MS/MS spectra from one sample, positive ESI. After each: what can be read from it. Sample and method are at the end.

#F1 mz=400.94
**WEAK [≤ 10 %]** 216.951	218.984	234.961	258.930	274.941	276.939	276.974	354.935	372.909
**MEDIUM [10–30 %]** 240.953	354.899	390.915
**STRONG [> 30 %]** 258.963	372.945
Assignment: Likely inorganic or metal-containing ion. Eluted at 0.6 min.

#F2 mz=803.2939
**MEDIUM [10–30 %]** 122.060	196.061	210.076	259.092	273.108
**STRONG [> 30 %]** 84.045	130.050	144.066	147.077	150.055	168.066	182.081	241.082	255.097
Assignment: Low-mass fragments fit 168.066 C8H10NO3+, 147.077 C5H11N2O3+, 144.066 C6H10NO3+, 130.050 C5H8NO3+, 84.045 C4H6NO+. Eluted at 2.7 min.

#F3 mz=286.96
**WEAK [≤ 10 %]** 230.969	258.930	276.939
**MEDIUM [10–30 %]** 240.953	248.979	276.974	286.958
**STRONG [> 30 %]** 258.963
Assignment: Likely inorganic or metal-containing ion. Eluted at 0.6 min.

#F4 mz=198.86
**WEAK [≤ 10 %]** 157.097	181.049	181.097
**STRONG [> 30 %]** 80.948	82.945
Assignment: Likely inorganic or metal-containing ion. Eluted at 0.6 min.

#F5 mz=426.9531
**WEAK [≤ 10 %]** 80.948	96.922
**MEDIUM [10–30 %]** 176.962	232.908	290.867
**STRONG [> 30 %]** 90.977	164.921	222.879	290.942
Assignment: Likely inorganic or metal-containing ion. Eluted at 0.6 min.

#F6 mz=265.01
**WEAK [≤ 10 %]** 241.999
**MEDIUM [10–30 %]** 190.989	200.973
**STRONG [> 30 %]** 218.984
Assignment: Likely inorganic or metal-containing ion. Eluted at 0.6 min.

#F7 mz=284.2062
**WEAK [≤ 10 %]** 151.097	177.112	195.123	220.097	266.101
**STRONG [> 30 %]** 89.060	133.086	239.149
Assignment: Unknown. Eluted at 2.4 min.

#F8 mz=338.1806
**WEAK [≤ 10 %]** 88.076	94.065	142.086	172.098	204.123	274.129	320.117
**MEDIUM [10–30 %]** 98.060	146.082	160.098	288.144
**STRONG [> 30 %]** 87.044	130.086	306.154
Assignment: Low-mass fragments fit 172.098 C8H14NO3+, 160.098 C7H14NO3+, 146.082 C6H12NO3+, 142.086 C7H12NO2+, 130.086 C6H12NO2+, 98.060 C5H8NO+, 94.065 C6H8N+, 88.076 C4H10NO+, 87.044 C4H7O2+. Eluted at 2.1 min.

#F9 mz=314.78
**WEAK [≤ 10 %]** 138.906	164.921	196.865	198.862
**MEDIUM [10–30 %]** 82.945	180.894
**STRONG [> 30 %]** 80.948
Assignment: Likely inorganic or metal-containing ion. Eluted at 0.6 min.

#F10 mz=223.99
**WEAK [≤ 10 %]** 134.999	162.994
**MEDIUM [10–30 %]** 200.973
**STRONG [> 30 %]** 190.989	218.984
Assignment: Likely metal adduct ion. Eluted at 0.6 min.

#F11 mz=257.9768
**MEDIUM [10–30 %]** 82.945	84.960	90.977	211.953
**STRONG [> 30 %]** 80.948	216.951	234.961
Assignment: Likely inorganic or metal-containing ion. Eluted at 0.6 min.

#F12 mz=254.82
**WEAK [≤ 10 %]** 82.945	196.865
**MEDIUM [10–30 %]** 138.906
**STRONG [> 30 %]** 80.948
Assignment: Likely inorganic or metal-containing ion. A better scan would help confirm this. Eluted at 0.6 min.

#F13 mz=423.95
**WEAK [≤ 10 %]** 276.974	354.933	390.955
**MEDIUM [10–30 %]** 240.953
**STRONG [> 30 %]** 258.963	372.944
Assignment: Likely inorganic or metal-containing ion. Eluted at 0.6 min.

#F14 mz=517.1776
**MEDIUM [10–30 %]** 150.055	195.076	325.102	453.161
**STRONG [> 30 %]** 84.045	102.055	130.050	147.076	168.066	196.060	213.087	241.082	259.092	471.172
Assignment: The ion at 259.092 would be the monomer if this is a proton-bound dimer. Low-mass fragments fit 147.076 C5H11N2O3+, 130.050 C5H8NO3+, 102.055 C4H8NO2+, 84.045 C4H6NO+. Eluted at 0.9 min.

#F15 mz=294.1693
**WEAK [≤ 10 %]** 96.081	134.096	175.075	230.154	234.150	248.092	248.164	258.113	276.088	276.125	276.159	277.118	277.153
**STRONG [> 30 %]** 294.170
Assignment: Low-mass fragments fit 134.096 C9H12N+, 96.081 C6H10N+. Eluted at 2.8 min.

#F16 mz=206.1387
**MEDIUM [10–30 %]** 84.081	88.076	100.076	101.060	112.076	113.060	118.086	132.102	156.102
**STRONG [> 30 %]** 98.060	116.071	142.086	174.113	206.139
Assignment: Low-mass fragments fit 132.102 C6H14NO2+, 118.086 C5H12NO2+, 116.071 C5H10NO2+, 100.076 C5H10NO+, 88.076 C4H10NO+, 84.081 C5H10N+. Eluted at 0.9 min.

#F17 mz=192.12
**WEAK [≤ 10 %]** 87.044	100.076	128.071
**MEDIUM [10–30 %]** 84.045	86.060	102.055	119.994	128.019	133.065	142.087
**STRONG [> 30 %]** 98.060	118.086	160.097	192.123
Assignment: Low-mass fragments fit 118.086 C5H12NO2+. Eluted at 0.7 min.

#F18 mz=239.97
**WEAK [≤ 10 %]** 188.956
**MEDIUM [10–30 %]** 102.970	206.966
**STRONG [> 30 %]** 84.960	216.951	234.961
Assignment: Likely inorganic or metal-containing ion. Eluted at 0.6 min.

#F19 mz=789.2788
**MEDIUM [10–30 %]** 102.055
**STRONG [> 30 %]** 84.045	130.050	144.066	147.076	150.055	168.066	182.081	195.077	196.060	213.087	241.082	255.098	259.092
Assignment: Low-mass fragments fit 168.066 C8H10NO3+, 147.076 C5H11N2O3+, 144.066 C6H10NO3+, 130.050 C5H8NO3+, 102.055 C4H8NO2+, 84.045 C4H6NO+. Eluted at 2.1 min.

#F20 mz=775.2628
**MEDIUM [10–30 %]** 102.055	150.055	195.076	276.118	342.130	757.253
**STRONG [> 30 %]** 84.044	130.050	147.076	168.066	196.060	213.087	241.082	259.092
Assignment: Low-mass fragments fit 147.076 C5H11N2O3+, 130.050 C5H8NO3+, 102.055 C4H8NO2+, 84.044 C4H6NO+. Eluted at 1.0 min.

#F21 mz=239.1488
**WEAK [≤ 10 %]** 126.092	177.113
**STRONG [> 30 %]** 89.060	133.086
Assignment: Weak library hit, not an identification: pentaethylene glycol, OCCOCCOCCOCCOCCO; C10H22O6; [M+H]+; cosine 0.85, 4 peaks. Low-mass fragments fit 133.086 C6H13O3+, 126.092 C7H12NO+, 89.060 C4H9O2+. Eluted at 2.4 min.

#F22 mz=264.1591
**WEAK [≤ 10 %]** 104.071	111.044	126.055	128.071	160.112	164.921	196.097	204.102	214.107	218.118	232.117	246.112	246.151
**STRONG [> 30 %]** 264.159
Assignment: Low-mass fragments fit 160.112 C11H14N+, 111.044 C6H7O2+, 104.071 C4H10NO2+. Eluted at 0.7 min.

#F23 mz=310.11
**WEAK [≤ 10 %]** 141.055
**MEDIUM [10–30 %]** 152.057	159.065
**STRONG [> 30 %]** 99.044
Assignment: Unknown. Eluted at 2.6 min.

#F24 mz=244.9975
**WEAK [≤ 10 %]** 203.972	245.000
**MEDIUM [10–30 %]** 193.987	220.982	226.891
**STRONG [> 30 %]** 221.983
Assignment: Likely inorganic or metal-containing ion. Eluted at 0.6 min.

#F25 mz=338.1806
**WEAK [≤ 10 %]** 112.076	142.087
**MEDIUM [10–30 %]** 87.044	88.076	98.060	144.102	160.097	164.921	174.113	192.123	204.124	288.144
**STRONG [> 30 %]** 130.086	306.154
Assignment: Low-mass fragments fit 174.113 C8H16NO3+, 160.097 C7H14NO3+, 144.102 C7H14NO2+, 142.087 C7H12NO2+, 130.086 C6H12NO2+, 112.076 C6H10NO+, 98.060 C5H8NO+, 88.076 C4H10NO+, 87.044 C4H7O2+. Eluted at 0.7 min.

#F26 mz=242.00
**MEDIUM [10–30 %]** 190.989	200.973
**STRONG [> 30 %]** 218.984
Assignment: Likely inorganic or metal-containing ion. Eluted at 0.6 min.

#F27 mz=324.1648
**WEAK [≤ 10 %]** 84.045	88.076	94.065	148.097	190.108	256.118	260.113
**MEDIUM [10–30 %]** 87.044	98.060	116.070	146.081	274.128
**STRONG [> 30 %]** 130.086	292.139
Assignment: Low-mass fragments fit 148.097 C6H14NO3+, 146.081 C6H12NO3+, 130.086 C6H12NO2+, 116.070 C5H10NO2+, 98.060 C5H8NO+, 94.065 C6H8N+, 88.076 C4H10NO+, 87.044 C4H7O2+, 84.045 C4H6NO+. Eluted at 1.2 min.

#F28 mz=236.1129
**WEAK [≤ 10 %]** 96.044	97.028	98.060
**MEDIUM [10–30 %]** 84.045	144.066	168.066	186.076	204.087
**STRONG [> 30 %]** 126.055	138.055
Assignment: Low-mass fragments fit 144.066 C6H10NO3+, 98.060 C5H8NO+, 84.045 C4H6NO+. Eluted at 0.9 min.

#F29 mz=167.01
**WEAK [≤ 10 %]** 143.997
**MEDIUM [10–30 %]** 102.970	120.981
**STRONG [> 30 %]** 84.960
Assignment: Reads as calcium adduct ion (CaC3H8N2O2Na+). Eluted at 0.6 min.

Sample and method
Source given for the study: environmental samples
Mass spectrometer: Q Exactive
Run details: method: C18 reverse phase, positive ESI, Q Exactive; extract: PPL solid-phase extraction, methanol elution; latitude and longitude as deposited: 34.85 N, 121.58 W; material: seawater dissolved organic matter
Title: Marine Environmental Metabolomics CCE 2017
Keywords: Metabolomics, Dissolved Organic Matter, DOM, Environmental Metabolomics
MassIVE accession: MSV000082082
